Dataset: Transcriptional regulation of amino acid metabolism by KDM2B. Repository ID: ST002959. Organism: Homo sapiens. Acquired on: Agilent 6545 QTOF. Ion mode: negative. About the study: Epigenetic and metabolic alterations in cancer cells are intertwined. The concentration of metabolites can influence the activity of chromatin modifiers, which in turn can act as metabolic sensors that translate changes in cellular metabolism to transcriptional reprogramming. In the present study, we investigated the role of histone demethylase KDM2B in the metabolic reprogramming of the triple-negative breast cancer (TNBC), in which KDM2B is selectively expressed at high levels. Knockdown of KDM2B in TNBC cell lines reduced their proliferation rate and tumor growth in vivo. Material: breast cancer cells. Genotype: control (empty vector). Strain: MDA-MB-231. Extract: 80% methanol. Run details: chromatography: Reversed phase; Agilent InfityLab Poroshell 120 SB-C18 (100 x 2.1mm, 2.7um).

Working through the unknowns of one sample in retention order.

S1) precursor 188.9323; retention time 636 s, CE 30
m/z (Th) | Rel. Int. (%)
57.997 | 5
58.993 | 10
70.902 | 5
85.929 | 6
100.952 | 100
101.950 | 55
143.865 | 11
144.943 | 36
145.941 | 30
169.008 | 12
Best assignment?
Likely inorganic or metal-containing ion.

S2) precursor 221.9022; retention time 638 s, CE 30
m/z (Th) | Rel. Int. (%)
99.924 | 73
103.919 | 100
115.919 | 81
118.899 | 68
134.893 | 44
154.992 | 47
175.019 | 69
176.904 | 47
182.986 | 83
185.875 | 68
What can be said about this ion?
Likely inorganic or metal-containing ion.

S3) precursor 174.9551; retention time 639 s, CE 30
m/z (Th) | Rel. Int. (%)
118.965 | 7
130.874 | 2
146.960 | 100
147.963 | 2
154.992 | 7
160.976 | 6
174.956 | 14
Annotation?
Likely calcium adduct ion: CaC3H3O6-.

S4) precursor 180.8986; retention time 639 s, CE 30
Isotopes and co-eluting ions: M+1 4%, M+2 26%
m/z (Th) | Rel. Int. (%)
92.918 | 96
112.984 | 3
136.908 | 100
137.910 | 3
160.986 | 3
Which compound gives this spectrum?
Likely inorganic or metal-containing ion.

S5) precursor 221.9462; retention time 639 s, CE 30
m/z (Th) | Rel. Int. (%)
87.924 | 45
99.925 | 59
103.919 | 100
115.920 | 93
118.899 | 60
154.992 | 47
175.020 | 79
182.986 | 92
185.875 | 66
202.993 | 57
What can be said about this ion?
Likely inorganic or metal-containing ion.

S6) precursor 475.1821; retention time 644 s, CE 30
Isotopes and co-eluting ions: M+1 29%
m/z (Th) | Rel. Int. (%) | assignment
83.049 | 22 | C5H7O-
101.060 | 5 | C5H9O2-
127.039 | 9 | C6H7O3-
145.049 | 79 | C6H9O4-
167.973 | 13 | 
219.086 | 55 | C9H15O6-
220.089 | 5 | 
347.138 | 100 | 
348.140 | 12 | 
475.178 | 16 | C21H31O12- precursor
What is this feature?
Likely formula C21H32O12 ([M-H]-, ion C21H31O12-).
Possible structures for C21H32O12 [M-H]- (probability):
- O=C(O)CCCCC(=O)OCC(COC(=O)CCCCC(=O)O)OC(=O)CCCCC(=O)O, p=0.49
- none of these, p=0.51

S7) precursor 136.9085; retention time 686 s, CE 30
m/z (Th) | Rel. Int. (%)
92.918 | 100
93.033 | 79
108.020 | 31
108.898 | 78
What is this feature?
Likely inorganic or metal-containing ion.

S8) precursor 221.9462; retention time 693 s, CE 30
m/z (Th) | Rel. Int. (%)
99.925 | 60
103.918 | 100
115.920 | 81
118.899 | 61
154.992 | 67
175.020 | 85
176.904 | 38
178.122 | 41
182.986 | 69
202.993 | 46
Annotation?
Likely inorganic or metal-containing ion.

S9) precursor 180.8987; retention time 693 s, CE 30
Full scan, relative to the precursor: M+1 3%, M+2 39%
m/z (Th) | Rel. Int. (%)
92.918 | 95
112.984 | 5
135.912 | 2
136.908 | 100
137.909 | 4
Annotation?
Likely inorganic or metal-containing ion.

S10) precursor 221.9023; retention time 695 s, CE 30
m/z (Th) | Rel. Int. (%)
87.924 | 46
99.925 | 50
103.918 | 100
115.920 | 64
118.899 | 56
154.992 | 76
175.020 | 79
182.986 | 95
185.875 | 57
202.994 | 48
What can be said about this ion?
Likely inorganic or metal-containing ion.

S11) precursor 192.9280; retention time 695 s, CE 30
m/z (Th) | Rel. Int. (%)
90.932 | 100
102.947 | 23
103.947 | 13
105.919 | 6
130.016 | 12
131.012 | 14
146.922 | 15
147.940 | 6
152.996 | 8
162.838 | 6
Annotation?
Likely inorganic or metal-containing ion.

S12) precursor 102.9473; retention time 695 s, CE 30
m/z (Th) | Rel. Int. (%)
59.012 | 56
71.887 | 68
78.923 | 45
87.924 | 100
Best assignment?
Likely inorganic or metal-containing ion.

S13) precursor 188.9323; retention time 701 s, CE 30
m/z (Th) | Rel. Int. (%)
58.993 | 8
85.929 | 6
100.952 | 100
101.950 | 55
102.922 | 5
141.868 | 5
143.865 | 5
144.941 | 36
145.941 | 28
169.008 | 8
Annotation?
Likely inorganic or metal-containing ion.

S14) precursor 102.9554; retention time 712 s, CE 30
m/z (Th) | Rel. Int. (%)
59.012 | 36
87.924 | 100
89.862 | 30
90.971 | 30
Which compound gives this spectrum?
Likely inorganic or metal-containing ion.

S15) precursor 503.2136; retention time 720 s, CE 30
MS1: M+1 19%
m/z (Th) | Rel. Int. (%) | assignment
83.049 | 31 | C5H7O-
127.039 | 9 | C6H7O3-
145.050 | 65 | C6H9O4-
173.081 | 32 | C8H13O4-
219.086 | 15 | C9H15O6-
247.118 | 40 | C11H19O6-
347.132 | 15 | C15H23O9- (C8H12O3 lost)
375.169 | 100 | 
376.171 | 10 | 
503.210 | 28 | C23H35O12- precursor
Best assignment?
Best ion formula, uncertain: C23H35O12-.
Possible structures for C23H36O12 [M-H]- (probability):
- CC(COC(=O)CCCCC(=O)O)(COC(=O)CCCCC(=O)O)COC(=O)CCCCC(=O)O, p=0.29
- none of these, p=0.71

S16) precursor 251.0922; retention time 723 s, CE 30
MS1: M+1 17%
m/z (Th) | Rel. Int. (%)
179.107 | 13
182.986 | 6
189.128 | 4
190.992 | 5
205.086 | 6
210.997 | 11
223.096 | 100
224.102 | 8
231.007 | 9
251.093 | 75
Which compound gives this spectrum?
Tentative formulas, best first: C13H15O5-, score 0.87. Under C13H15O5-: fragment formulas: 223.096 C12H15O4-, 205.086 C12H13O3-, 179.107 C11H15O2-. Neutral losses: CO to 223.096.

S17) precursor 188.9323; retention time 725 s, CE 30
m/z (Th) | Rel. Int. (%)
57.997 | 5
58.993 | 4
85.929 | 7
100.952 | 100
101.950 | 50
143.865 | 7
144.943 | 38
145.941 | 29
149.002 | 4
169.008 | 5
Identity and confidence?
Likely inorganic or metal-containing ion.

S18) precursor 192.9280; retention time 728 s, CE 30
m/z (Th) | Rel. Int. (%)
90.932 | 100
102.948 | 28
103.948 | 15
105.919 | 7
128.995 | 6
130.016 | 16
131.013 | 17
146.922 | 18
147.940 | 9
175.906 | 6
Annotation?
Likely inorganic or metal-containing ion.

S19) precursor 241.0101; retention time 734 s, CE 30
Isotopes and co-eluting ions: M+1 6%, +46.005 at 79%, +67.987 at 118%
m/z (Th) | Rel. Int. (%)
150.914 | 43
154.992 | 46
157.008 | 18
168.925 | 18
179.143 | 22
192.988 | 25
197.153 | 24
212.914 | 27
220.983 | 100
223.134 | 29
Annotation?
Best ion formula, uncertain: C6H4F7O2-. The call may need more than this one scan.

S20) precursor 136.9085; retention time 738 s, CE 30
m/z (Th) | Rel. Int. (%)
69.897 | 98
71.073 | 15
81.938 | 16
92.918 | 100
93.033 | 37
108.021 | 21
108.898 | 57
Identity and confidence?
Likely inorganic or metal-containing ion.

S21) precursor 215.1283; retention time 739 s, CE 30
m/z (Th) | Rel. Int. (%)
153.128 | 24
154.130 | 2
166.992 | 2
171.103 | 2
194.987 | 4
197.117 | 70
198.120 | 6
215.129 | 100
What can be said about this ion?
Tentative formulas, best first: C11H19O4-, score 0.93. Top candidate: [M-H]- of C11H20O4. Under C11H19O4-: main product ions: 197.117 C11H17O3-, 153.128 C10H17O-. Neutral losses: H2O to 197.117.

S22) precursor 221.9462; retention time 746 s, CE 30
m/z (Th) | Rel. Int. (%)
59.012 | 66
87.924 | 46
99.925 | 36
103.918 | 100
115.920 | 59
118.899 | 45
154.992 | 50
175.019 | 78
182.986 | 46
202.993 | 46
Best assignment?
Likely inorganic or metal-containing ion.

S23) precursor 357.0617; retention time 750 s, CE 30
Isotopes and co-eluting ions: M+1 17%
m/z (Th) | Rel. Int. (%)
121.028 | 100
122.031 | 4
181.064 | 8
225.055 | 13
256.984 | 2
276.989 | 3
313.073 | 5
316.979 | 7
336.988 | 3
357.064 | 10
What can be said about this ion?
Tentative formulas, best first: C10H19N2O8P2-, score 0.53. Top candidate: [M-H]- of C10H20N2O8P2. Under C10H19N2O8P2-: main product ions: 225.055 C6H15N2O3P2-, 121.028 C7H5O2-.

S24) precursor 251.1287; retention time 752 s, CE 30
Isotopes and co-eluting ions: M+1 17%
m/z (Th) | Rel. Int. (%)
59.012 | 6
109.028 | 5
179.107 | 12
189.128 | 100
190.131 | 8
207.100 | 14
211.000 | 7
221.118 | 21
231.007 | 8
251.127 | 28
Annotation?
Likely formula C14H20O4 ([M-H]-, ion C14H19O4-).

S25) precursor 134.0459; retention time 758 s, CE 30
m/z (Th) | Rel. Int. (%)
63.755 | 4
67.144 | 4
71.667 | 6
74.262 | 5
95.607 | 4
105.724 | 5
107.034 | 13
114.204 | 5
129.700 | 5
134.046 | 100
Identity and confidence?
Best ion formula, uncertain: C4H8NO4-. A better scan would help confirm this.

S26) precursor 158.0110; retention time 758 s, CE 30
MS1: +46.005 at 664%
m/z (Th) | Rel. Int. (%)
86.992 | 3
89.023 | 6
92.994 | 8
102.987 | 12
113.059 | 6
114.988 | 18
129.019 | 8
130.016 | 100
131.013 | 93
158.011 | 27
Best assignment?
Neutral losses: CO to 130.016.

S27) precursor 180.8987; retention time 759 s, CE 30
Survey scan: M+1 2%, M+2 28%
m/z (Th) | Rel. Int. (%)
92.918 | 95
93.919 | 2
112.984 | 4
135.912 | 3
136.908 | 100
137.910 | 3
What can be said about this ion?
Likely inorganic or metal-containing ion.

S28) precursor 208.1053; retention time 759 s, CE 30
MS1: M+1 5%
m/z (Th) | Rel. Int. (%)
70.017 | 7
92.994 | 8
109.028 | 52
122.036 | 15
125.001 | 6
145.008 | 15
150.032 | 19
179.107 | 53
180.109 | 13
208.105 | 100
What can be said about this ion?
Best ion formula, uncertain: C12H15O3-. What was isolated is the M+1 isotope of that ion.

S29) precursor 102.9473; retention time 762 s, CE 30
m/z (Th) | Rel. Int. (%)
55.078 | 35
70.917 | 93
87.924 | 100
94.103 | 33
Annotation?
Likely inorganic or metal-containing ion.

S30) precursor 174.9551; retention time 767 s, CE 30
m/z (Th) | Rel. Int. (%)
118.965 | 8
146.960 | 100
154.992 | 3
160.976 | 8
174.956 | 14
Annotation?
Likely calcium adduct ion: CaC3H3O6-.

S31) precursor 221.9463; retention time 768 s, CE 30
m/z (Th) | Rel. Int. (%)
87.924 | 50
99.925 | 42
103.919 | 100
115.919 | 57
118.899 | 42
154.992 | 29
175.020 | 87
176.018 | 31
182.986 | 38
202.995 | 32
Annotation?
Likely inorganic or metal-containing ion.

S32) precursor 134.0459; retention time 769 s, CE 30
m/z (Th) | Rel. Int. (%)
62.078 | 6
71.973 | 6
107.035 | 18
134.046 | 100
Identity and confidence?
Best ion formula, uncertain: C4H8NO4-. A better scan would help confirm this.

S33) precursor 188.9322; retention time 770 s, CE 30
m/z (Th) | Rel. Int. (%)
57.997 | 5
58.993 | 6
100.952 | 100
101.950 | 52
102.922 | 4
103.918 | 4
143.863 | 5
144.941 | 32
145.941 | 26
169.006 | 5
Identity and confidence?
Likely inorganic or metal-containing ion.

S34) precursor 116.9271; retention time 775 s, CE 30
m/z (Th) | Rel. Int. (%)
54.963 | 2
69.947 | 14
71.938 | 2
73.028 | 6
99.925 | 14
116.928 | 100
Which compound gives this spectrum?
Likely inorganic or metal-containing ion.
